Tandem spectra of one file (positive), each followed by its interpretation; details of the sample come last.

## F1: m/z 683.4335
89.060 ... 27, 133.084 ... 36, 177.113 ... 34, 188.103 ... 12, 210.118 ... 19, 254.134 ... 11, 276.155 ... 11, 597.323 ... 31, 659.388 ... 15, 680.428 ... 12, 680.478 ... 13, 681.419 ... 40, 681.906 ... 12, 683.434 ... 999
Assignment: Best ion formula, uncertain: C37H63O11+. A better scan would help confirm this. Elutes at 6.2 min.

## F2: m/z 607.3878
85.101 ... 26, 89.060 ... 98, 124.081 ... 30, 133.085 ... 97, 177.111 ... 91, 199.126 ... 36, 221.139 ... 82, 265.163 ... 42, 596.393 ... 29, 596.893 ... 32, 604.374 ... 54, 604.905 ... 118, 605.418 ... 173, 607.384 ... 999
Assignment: By mass alone: 89.060 C4H9O2+, 85.101 C6H13+. Commonly read as 89.060 (polyethylene glycol unit), though other structures fit. Elutes at 6.2 min.

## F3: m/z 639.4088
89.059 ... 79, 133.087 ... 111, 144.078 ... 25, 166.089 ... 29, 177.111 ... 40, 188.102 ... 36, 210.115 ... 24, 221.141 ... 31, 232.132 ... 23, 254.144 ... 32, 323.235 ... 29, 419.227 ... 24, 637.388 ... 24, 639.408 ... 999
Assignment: Ion formula C35H59O10+; adduct and structure open. A better scan would help confirm this. Elutes at 6.2 min.
